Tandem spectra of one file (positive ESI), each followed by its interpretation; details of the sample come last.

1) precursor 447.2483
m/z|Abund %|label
79.0545|2.30|
81.0701|15.64|C6H9+
83.0857|8.58|C6H11+
85.1013|8.58|C6H13+
89.0598|2.03|
91.0543|1.40|
93.0699|3.23|
95.0856|19.37|C7H11+
97.1013|5.29|C7H13+
105.0699|1.35|
107.0856|2.45|
109.1013|10.81|C8H13+
111.1167|1.40|
112.9999|20.43|
119.0857|2.29|
121.1012|3.48|
123.1169|6.50|C9H15+
133.1013|2.03|
134.9818|100.00|CH5NaO4P+
135.1170|1.84|
137.1327|2.29|
147.1171|1.64|
149.1325|1.55|
161.1325|1.52|
169.0262|28.30|
187.0367|2.18|
209.0190|2.58|
239.2373|1.99|
245.2261|2.34|
257.2474|2.98|
263.2369|3.70|
313.2732|52.49|C19H37O3+
314.2765|13.54|
335.2564|2.99|
337.2735|40.65|C19H38NaO3+
447.2483|34.11|C20H41NaO7P+ precursor
Best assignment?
Tentatively CCCCCCCCCCCCCCCC(=O)OCC(O)COP(=O)(O)OC or a related isomer (C20H41O7P, [M+Na]+). Class: Glycerophospholipids. Estimated probability 0.52. Observed at 5.4 min.
Possible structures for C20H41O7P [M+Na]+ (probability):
  CCCCCCCCCCCCCCCC(=O)OCC(O)COP(=O)(O)OC 0.41
  CCCCCCCCCCCCCCCC(=O)OC(CO)COP(=O)(O)OC (in silico) 0.03
  not listed 0.56

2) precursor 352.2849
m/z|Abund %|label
79.0545|9.91|C6H7+
81.0701|30.20|C6H9+
91.0544|9.53|C7H7+
93.0700|19.74|C7H9+
95.0856|27.08|C7H11+
97.0649|85.79|C6H9O+
102.0914|8.80|C5H12NO+
105.0699|16.46|C8H9+
107.0856|16.93|C8H11+
109.1012|24.71|C8H13+
119.0856|17.99|C9H11+
121.1013|18.24|C9H13+
123.1169|28.52|C9H15+
133.1012|23.67|C10H13+
135.1185|9.68|
136.1122|45.17|C9H14N+
137.0962|30.98|C9H13O+
147.1187|10.18|
149.0962|15.65|C10H13O+
151.1117|16.04|C10H15O+
155.1067|48.80|C9H15O2+
159.1191|8.87|
164.1094|21.97|
179.1457|12.93|
182.1177|74.17|C10H16NO2+
200.1282|91.94|C10H18NO3+
219.1748|8.72|C15H23O+
230.1400|11.66|
257.1903|8.84|C18H25O+ (loss of C3H13NO2)
258.1698|24.57|
275.2002|100.00|C18H27O2+ (loss of C3H11NO)
276.2036|24.43|
307.2262|29.54|C19H31O3+ (loss of C2H7N)
311.2935|28.74|
312.2537|12.13|C18H34NO3+ (loss of C3H4)
321.2471|8.12|
Identity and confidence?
Tentative composition C21H38NO3+. Estimated probability 0.81. Observed at 5.5 min.

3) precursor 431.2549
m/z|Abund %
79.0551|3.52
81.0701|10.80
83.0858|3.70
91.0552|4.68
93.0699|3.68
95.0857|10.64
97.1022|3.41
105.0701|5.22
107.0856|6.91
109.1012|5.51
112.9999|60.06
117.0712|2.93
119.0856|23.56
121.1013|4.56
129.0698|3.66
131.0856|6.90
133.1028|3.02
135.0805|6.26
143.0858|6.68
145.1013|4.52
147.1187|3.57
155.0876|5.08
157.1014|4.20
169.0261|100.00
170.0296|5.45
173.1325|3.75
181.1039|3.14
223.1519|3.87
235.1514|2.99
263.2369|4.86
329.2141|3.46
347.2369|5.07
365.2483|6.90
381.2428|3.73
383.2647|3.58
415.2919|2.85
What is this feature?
Small ions: 143.0858 C11H11+, 131.0856 C10H11+, 119.0856 C9H11+, 109.1012 C8H13+, 107.0856 C8H11+, 105.0701 C8H9+, 95.0857 C7H11+, 81.0701 C6H9+. Tentative formulas, best first: C22H40O6P+ (89% of fragment height). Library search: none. Observed at 5.4 min.

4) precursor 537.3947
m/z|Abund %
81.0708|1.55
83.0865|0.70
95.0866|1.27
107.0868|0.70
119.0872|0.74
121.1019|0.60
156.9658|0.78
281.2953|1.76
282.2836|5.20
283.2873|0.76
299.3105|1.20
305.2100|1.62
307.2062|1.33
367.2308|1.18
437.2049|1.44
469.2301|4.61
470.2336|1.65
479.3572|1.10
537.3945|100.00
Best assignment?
Tentative composition C30H58NaO4S+. A better scan would help confirm this. Observed at 5.4 min.

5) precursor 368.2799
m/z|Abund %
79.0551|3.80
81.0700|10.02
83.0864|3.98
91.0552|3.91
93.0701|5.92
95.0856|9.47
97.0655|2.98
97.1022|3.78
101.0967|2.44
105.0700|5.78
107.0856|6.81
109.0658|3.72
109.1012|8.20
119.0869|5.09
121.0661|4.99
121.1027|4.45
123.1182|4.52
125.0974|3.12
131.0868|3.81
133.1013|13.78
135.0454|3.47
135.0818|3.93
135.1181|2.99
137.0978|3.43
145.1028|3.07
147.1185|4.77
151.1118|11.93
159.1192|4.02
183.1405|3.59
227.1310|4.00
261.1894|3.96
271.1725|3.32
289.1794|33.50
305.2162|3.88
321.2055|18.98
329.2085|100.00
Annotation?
C21H38NO4+; most likely C21H34O4 as [M+NH4]+. No structure assigned. Some main peaks are unassigned, so the spectrum may be mixed. Observed at 5.4 min.

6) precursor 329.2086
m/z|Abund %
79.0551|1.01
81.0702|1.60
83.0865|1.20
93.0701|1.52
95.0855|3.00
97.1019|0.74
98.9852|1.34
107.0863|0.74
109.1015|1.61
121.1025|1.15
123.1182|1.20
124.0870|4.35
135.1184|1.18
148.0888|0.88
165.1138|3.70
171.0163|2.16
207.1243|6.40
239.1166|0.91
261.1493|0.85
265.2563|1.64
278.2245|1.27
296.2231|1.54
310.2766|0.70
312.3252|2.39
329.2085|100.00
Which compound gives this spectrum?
Small ions: 109.1015 C8H13+, 107.0863 C8H11+, 97.1019 C7H13+, 95.0855 C7H11+, 93.0701 C7H9+, 83.0865 C6H11+, 81.0702 C6H9+, 79.0551 C6H7+. No confident formula. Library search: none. Observed at 5.4 min.

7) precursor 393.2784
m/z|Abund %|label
81.0701|17.26|C6H9+
83.0857|5.76|C6H11+
85.1013|24.37|C6H13+
89.0598|100.00|
91.0543|7.69|C7H7+
93.0699|17.20|C7H9+
95.0492|12.05|C6H7O+
95.0856|19.35|C7H11+
97.1014|5.85|C7H13+
105.0700|16.15|C8H9+
107.0703|8.13|
107.0856|14.38|C8H11+
109.0651|6.07|C7H9O+
109.1012|10.40|C8H13+
119.0856|22.89|C9H11+
121.1013|14.61|C9H13+
131.0856|10.82|C10H11+
133.0860|55.47|
133.1028|13.72|
135.1170|6.12|C10H15+
143.0856|12.18|C11H11+
145.1013|17.64|C11H13+
147.1169|9.72|C11H15+
149.0233|6.24|
151.0967|10.25|
157.1014|14.66|C12H13+
159.1169|13.02|C12H15+
161.0964|6.85|C11H13O+
169.1012|7.21|C13H13+
171.1172|6.96|C13H15+
173.1324|7.18|C13H17+
175.1507|6.00|
177.1146|14.11|
195.1228|89.21|
221.1570|6.22|
377.3266|40.97|
What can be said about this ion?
Tentative composition C27H37O2+. Estimated probability 0.51. Observed at 5.5 min.
Possible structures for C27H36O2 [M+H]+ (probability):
  3-hydroxy-10'-apo-alpha-carotenal, CC(C=CC=O)=CC=CC=C(C)C=CC=C(C)C=CC1C(C)=CC(O)CC1(C)C 0.37
  not listed 0.63

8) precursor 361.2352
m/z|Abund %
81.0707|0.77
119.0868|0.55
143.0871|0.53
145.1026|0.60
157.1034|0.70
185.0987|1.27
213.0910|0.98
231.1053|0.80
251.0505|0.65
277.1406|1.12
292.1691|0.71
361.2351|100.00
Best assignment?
C20H34NaO4+; most likely C20H34O4 as [M+Na]+. No structure assigned. Observed at 5.5 min.

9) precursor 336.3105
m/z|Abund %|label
79.0545|19.76|C6H7+
81.0701|100.00|C6H9+
83.0857|40.06|C6H11+
85.0650|5.42|C5H9O+
85.1014|10.93|C6H13+
89.0598|53.08|
91.0542|11.85|C7H7+
93.0700|31.59|C7H9+
95.0856|99.80|C7H11+
96.0889|5.90|
97.0649|10.12|C6H9O+
97.1013|27.10|C7H13+
99.0805|5.18|C6H11O+
105.0700|13.07|C8H9+
107.0856|22.83|C8H11+
109.1013|54.59|C8H13+
111.0804|5.33|C7H11O+
111.1169|8.07|C8H15+
119.0856|16.60|C9H11+
121.1012|23.67|C9H13+
123.0803|5.52|C8H11O+
123.1169|24.61|C9H15+
133.0860|14.89|
133.1011|19.70|C10H13+
135.1169|17.76|C10H15+
137.1324|11.43|C10H17+
147.1169|13.98|C11H15+
149.1326|10.39|C11H17+
151.0966|38.89|C6H15O4+
161.1327|14.31|C12H17+
163.1483|7.95|C12H19+
175.1484|9.20|C13H19+
221.1571|6.89|
245.2265|8.54|
263.2367|13.46|
319.2939|8.01|
Which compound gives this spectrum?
[M+NH4]+ of C18H38O4; probably Triethylene Glycol Monododecyl Ether, CCCCCCCCCCCCOCCOCCOCCO or a near isomer. A better scan would help confirm this. Estimated probability 0.77. Observed at 5.5 min.
Possible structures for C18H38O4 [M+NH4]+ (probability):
  Triethylene Glycol Monododecyl Ether, CCCCCCCCCCCCOCCOCCOCCO 0.46
  not listed 0.54

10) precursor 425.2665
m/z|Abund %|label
81.0700|8.56|C6H9+
83.0857|7.21|C6H11+
85.1013|10.18|C6H13+
89.0598|1.52|
95.0855|13.29|C7H11+
97.1012|3.55|
103.0755|1.40|
109.1012|6.64|C8H13+
111.1167|1.06|
112.9998|48.93|CH6O4P+
123.1168|4.01|C9H15+
137.1323|1.22|
169.0261|100.00|C4H10O5P+
170.0295|5.57|
184.0733|1.07|
187.0365|2.71|
202.1072|1.47|
239.2371|2.54|
257.2475|2.83|
313.2731|74.22|C19H37O3+
314.2764|19.73|
315.2794|2.05|
326.2679|1.28|
Best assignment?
Tentatively CCCCCCCCCCCCCCCC(=O)OCC(O)COP(=O)(O)OC or a related isomer (C20H41O7P, [M+H]+). Class: Glycerophospholipids. Estimated probability 0.62. Observed at 5.4 min.
Possible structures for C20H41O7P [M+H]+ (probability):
  CCCCCCCCCCCCCCCC(=O)OCC(O)COP(=O)(O)OC 0.62
  CCCCCCCCCCCCCCCC(=O)OC(CO)COP(=O)(O)OC (in silico) 0.05
  not listed 0.33

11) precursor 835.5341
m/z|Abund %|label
79.0545|8.76|C6H7+
81.0701|42.31|C6H9+
82.0734|4.49|
83.0857|14.92|C6H11+
85.1013|12.66|C6H13+
91.0543|5.41|C7H7+
93.0700|12.10|C7H9+
95.0856|46.73|C7H11+
96.0891|4.08|
97.1013|9.68|C7H13+
105.0701|3.98|
107.0855|8.80|C8H11+
109.1013|24.89|C8H13+
111.1169|3.13|
119.0857|4.30|C9H11+
121.1012|8.76|C9H13+
123.1169|13.00|C9H15+
133.1013|5.26|C10H13+
135.1168|6.87|C10H15+
137.1325|5.97|C10H17+
147.1170|3.85|
149.1328|3.48|
161.1327|3.81|
175.1486|3.23|
239.2368|6.82|C16H31O+
261.2208|4.76|C18H29O+
263.2371|4.51|C18H31O+
313.2732|16.17|C19H37O3+
314.2760|5.90|
335.2575|6.09|C21H35O3+
447.3470|6.79|C28H47O4+
573.4893|5.15|C37H65O4+
574.4917|16.58|
575.5030|100.00|C37H67O4+
576.5067|46.83|
577.5115|8.31|
What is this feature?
C43H80O13P+; most likely C43H79O13P as [M+H]+. No structure assigned. Class: Glycerophospholipids. Estimated probability 0.87. Observed at 5.4 min.

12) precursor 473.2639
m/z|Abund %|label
79.0544|2.27|
81.0701|9.28|C6H9+
83.0857|9.75|C6H11+
85.1013|1.75|
93.0699|4.77|C7H9+
95.0856|10.84|C7H11+
97.0649|1.82|
97.1013|6.62|C7H13+
107.0856|4.27|C8H11+
109.1013|5.58|C8H13+
111.0806|1.27|
111.1170|2.78|
121.1012|6.87|C9H13+
123.1169|2.08|
125.0962|1.13|
134.9818|100.00|CH5NaO4P+
135.1169|5.72|C10H15+
135.9853|1.39|
149.1327|2.53|
152.9921|1.12|
163.1479|1.27|
177.0545|2.01|
209.0186|2.24|
247.2430|1.30|
265.2521|1.30|
339.2896|37.94|
340.2931|11.71|
341.2966|1.24|
361.2715|4.16|C21H38NaO3+
362.2753|1.06|
447.3466|1.51|
473.2639|33.98|C22H43NaO7P+ precursor
Which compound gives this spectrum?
Tentatively CCCCCCCCC=CCCCCCCCC(=O)OCC(O)COP(=O)(O)OC or a related isomer (C22H43O7P, [M+Na]+). Class: Glycerophospholipids. Estimated probability 0.52. Observed at 5.5 min.
Possible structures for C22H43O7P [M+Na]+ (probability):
  CCCCCCCCC=CCCCCCCCC(=O)OCC(O)COP(=O)(O)OC 0.36
  CCCCCCCCC=CCCCCCCCC(=O)OC(CO)COP(=O)(O)OC 0.16
  not listed 0.48

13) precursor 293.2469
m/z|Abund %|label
79.0545|9.14|C6H7+
81.0701|96.63|C6H9+
82.0734|7.39|
83.0857|7.53|C6H11+
91.0543|5.94|C7H7+
93.0699|15.52|C7H9+
95.0856|100.00|C7H11+
96.0889|8.89|
105.0698|5.57|C8H9+
107.0856|15.17|C8H11+
109.1012|49.56|C8H13+
110.1046|4.64|
119.0855|6.88|C9H11+
121.1012|17.91|C9H13+
123.1168|27.61|C9H15+
131.0856|8.91|C10H11+
133.1012|8.81|C10H13+
135.1168|13.90|C10H15+
137.1325|16.88|C10H17+
145.1012|7.99|C11H13+
147.1170|7.65|C11H15+
149.1326|9.22|C11H17+
151.1483|7.24|C11H19+
159.1169|10.28|C12H15+
161.1326|6.76|C12H17+
163.1118|6.43|C11H15O+
163.1484|7.07|C12H19+
173.1326|14.23|
177.1276|6.50|C12H17O+
177.1637|5.08|C13H21+
187.1480|6.27|
191.1429|4.78|C13H19O+
243.2105|10.63|C18H27+ (loss of CH6O2)
261.2210|11.10|C18H29O+ (loss of CH4O)
275.2002|5.64|
293.2466|18.09|C19H33O2+ precursor
Which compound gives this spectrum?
Tentatively the lipid FA 18:3 methyl ester (C19H32O2, [M+H]+). Estimated probability 0.54. Observed at 5.5 min.

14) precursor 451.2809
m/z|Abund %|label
79.0544|3.50|
81.0700|12.52|C6H9+
82.0735|1.20|
83.0857|14.26|C6H11+
85.1013|2.06|
93.0699|5.99|C7H9+
95.0855|16.44|C7H11+
96.0889|1.26|
97.0648|2.35|
97.1012|11.40|C7H13+
107.0855|5.05|C8H11+
109.1012|8.45|C8H13+
111.0804|1.89|
111.1168|3.42|
112.9998|29.66|CH6O4P+
121.1012|11.05|C9H13+
123.1167|3.31|
125.0962|1.60|
135.1168|8.72|C10H15+
136.1202|1.30|
139.1118|1.48|
149.1327|4.14|C11H17+
163.1480|1.40|
165.1640|1.12|
169.0261|43.77|C4H10O5P+
170.0295|2.79|
187.0365|2.46|
247.2419|2.62|
265.2520|3.55|
338.2767|1.33|
339.2896|100.00|C21H39O3+
340.2930|29.44|
341.2959|3.13|
433.2923|1.71|
447.3473|3.74|
448.3504|1.06|
Identity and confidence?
Tentatively CCCCCCCCC=CCCCCCCCC(=O)OCC(O)COP(=O)(O)OC or a related isomer (C22H43O7P, [M+H]+). Class: Glycerophospholipids. Estimated probability 0.63. Observed at 5.5 min.
Possible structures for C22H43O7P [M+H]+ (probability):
  CCCCCCCCC=CCCCCCCCC(=O)OCC(O)COP(=O)(O)OC 0.63
  CCCCCCCCC=CCCCCCCCC(=O)OC(CO)COP(=O)(O)OC 0.08
  not listed 0.29

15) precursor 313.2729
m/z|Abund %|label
81.0700|17.79|C6H9+
82.0734|1.13|
83.0856|15.08|C6H11+
84.0890|0.96|
85.0649|1.30|C5H9O+
85.1013|26.49|C6H13+
86.1046|1.97|
89.0597|4.62|
93.0699|0.85|
95.0855|28.86|C7H11+
96.0889|2.33|
97.0648|0.88|
97.1012|9.21|C7H13+
98.1043|0.91|
99.0806|0.74|
99.1169|1.06|
103.0753|4.47|C5H11O2+
107.0855|0.72|
109.1012|15.93|C8H13+
110.1046|1.66|
111.1169|2.24|C8H15+
117.0910|1.41|C6H13O2+
121.1010|0.89|
123.1168|7.22|C9H15+
125.1326|1.06|
135.1166|0.97|
137.1326|2.89|C10H17+
149.1332|0.73|
151.1482|1.30|C11H19+
165.1635|0.85|
221.2269|0.91|
239.2370|5.02|C16H31O+ (loss of C3H6O2)
240.2405|0.95|
257.2473|8.13|C16H33O2+ (loss of C3H4O)
258.2511|1.86|
313.2730|100.00|C19H37O3+ precursor
What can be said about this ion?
Tentatively the lipid MG 16:0 (C19H38O4, [M+H-H2O]+). Estimated probability 0.53. Observed at 5.4 min.

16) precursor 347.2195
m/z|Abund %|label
81.0702|1.36|C6H9+
91.0548|0.64|C7H7+
93.0708|1.20|C7H9+
95.0857|1.50|C7H11+
105.0700|1.47|C8H9+
107.0868|1.25|C8H11+
109.1025|1.14|
119.0859|1.69|C9H11+
121.1012|1.59|C9H13+
123.0820|1.13|
131.0872|1.04|
133.1028|1.11|
145.1032|1.12|
147.1186|0.77|
157.1020|0.60|C12H13+
179.1430|1.72|C12H19O+
289.2185|0.67|C19H29O2+ (loss of H3NaO2)
293.2150|0.86|
306.2478|0.81|
328.2014|1.02|
329.2027|0.69|
347.2195|100.00|C19H32NaO4+ precursor
Which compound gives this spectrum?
C19H32NaO4+; most likely C19H32O4 as [M+Na]+. No structure assigned. Estimated probability 0.84. Observed at 5.4 min.

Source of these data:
Sample origin: Zea mays
Acquired on: Q-Exactive
Preparation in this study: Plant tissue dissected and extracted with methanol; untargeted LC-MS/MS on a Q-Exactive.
Treatment: untreated control
Material: corn plant tissue
Extract: methanol
Title: Corn-Bacillus Interaction V
Accession: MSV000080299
